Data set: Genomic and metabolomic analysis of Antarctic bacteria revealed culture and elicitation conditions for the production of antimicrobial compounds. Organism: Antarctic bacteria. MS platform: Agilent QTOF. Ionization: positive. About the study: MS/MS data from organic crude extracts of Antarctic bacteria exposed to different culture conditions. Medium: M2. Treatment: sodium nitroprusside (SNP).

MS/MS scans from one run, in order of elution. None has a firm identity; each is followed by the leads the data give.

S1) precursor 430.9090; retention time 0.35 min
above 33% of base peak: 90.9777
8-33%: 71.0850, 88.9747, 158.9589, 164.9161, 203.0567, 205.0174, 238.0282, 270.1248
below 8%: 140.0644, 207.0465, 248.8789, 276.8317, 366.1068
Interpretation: Reads as inorganic or metal-containing ion. This scan alone may not settle the call. Confidence 0.61.

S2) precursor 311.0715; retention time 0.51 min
above 33% of base peak: 149.0207 [C6H6NaO3+ loss of C6H10O5], 311.0698 [precursor]
8-33%: 85.0271, 124.0739, 151.0363 [C6H8NaO3+ loss of C6H8O5], 151.0695, 161.0672, 180.9732, 181.0931, 185.0437 [C8H9O5+ loss of C4H7NaO3], 186.0507, 266.0632, 293.1603, 294.1633
Interpretation: Likely formula C12H16O8 ([M+Na]+, ion C12H16NaO8+). Confidence 0.81.

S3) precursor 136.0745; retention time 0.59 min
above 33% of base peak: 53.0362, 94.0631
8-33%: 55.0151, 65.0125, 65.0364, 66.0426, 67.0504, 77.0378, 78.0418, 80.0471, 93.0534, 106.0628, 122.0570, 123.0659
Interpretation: Ion formula C8H10NO+; adduct and structure open. This scan alone may not settle the call. Much of the strong signal is not assigned to this ion.

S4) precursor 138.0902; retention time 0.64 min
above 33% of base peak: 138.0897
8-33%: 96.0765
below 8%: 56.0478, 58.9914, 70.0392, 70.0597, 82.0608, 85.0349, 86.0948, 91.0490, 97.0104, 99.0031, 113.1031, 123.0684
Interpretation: Best ion formula, uncertain: C8H12NO+.

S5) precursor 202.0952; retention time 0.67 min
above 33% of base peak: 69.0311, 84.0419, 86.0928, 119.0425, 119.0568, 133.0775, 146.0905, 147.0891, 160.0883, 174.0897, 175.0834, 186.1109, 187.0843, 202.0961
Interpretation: Mass differences fit HCN to 175.0834.

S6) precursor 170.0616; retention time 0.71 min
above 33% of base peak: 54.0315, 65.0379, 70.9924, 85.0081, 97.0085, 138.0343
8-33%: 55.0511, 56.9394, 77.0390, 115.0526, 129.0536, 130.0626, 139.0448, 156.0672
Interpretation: Best ion formula, uncertain: C8H12NOS+. This scan alone may not settle the call. Much of the strong signal is not assigned to this ion.

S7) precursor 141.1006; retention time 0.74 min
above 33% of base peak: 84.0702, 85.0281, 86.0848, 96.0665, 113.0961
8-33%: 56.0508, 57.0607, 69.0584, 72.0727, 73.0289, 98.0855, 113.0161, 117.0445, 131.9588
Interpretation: Best ion formula, uncertain: C7H13N2O+. This scan alone may not settle the call.

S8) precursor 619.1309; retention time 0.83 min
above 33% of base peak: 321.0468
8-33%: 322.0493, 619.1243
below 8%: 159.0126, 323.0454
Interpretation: Tentative formulas, best first: C25H33O14P2+ 0.22.

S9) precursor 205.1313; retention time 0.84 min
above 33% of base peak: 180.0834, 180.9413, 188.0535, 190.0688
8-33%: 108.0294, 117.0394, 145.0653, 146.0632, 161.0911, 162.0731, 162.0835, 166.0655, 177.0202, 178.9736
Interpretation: Best ion formula, uncertain: C12H17N2O+. This scan alone may not settle the call. Much of the strong signal is not assigned to this ion.

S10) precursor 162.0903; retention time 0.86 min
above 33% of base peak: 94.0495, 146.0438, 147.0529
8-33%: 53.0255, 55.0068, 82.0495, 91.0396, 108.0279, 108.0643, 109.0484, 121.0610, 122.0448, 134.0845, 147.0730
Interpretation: Best ion formula, uncertain: C10H12NO+. Much of the strong signal is not assigned to this ion.

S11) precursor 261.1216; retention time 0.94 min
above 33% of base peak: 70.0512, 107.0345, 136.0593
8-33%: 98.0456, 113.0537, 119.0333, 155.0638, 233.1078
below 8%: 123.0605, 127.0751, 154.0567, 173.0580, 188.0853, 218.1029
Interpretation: Ion formula C14H17N2O3+; adduct and structure open. This scan alone may not settle the call. Much of the strong signal is not assigned to this ion.

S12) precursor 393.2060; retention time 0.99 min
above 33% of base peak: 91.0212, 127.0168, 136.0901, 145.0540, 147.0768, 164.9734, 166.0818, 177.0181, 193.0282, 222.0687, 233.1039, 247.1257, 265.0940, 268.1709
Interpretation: Best ion formula, uncertain: C16H34NaO9+. Another ion of the same compound would help confirm this. Much of the strong signal is not assigned to this ion.

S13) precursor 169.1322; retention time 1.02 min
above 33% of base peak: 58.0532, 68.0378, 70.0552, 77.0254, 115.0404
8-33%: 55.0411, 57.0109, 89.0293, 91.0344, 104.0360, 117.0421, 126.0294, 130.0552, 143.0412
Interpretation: Best ion formula, uncertain: C9H17N2O+. This scan alone may not settle the call. Much of the strong signal is not assigned to this ion.

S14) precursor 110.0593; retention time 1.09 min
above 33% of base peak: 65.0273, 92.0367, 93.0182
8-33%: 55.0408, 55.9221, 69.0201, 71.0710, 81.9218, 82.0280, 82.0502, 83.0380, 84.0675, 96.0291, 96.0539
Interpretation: Best ion formula, uncertain: C6H8NO+.

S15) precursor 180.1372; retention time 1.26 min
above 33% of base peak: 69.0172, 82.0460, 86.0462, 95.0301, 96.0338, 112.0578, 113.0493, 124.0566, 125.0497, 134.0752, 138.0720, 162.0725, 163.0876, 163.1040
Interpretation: Best ion formula, uncertain: C11H18NO+. This scan alone may not settle the call.

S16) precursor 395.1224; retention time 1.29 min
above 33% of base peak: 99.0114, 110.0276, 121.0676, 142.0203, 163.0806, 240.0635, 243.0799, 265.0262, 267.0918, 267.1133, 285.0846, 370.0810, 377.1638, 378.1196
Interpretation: Tentative formulas, best first: C19H18F3N2O4+ 0.18.

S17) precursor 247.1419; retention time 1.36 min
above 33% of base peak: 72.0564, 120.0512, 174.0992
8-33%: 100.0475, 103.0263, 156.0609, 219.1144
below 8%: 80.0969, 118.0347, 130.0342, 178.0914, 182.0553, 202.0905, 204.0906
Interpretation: Best ion formula, uncertain: C14H19N2O2+. This scan alone may not settle the call. Much of the strong signal is not assigned to this ion.

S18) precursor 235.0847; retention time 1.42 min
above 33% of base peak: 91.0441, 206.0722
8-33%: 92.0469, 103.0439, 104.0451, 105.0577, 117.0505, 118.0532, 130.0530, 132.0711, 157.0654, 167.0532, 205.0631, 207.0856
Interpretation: Ion formula C15H11N2O+; adduct and structure open. This scan alone may not settle the call. Much of the strong signal is not assigned to this ion.

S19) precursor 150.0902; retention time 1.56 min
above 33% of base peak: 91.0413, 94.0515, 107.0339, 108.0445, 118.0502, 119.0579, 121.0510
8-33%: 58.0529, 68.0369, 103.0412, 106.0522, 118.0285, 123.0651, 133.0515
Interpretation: Best ion formula, uncertain: C9H12NO+. Much of the strong signal is not assigned to this ion.

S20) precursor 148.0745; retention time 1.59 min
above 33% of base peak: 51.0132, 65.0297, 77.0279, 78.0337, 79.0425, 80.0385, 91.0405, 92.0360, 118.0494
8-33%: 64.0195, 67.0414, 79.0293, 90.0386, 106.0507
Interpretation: Best ion formula, uncertain: C9H10NO+. This scan alone may not settle the call. Much of the strong signal is not assigned to this ion.

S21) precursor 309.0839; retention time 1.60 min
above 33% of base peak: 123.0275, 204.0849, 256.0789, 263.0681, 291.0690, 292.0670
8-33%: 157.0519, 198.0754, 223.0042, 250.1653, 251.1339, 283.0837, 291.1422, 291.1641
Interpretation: Best ion formula, uncertain: C17H13N2O4+. This scan alone may not settle the call.

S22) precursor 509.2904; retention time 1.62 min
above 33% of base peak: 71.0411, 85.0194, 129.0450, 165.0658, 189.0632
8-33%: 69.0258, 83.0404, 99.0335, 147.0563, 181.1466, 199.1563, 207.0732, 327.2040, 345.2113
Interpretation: Not annotated.

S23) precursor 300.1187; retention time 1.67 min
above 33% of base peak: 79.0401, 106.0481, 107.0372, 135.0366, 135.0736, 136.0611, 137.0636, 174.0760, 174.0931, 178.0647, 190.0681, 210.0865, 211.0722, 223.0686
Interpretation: Fragments with one fitting formula: 106.0481 C3H8NO3+. Tentative formulas, best first: C10H23NO7P+ 0.13.

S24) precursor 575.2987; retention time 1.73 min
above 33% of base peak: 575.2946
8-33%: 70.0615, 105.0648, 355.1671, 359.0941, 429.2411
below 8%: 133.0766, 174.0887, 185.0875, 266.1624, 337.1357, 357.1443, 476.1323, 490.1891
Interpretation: Mass differences fit C6H10O4 to 429.2411.

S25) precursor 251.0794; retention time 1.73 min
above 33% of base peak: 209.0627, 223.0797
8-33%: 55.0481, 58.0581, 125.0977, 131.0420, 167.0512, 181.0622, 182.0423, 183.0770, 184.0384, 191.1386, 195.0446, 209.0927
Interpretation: Ion formula C15H11N2O2+; adduct and structure open. This scan alone may not settle the call. Much of the strong signal is not assigned to this ion.

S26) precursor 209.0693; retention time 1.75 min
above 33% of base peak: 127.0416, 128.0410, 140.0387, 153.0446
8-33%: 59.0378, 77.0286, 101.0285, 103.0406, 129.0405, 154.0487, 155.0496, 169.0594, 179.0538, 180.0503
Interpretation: Best ion formula, uncertain: C13H9N2O+. This scan alone may not settle the call. Much of the strong signal is not assigned to this ion.

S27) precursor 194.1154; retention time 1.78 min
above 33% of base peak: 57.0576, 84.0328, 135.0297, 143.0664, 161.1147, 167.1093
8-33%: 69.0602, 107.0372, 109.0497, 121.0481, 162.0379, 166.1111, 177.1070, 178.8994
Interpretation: Best ion formula, uncertain: C11H16NO2+. This scan alone may not settle the call. Much of the strong signal is not assigned to this ion.

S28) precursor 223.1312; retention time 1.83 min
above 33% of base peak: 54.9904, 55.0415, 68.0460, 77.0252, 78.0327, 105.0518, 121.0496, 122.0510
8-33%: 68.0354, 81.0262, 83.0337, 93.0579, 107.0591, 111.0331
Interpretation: Best ion formula, uncertain: C11H20NaO3+. Another ion of the same compound would help confirm this. Much of the strong signal is not assigned to this ion.

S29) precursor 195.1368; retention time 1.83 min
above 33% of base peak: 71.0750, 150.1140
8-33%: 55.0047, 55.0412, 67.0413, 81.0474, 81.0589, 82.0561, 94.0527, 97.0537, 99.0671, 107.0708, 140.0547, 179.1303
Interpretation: No annotation.
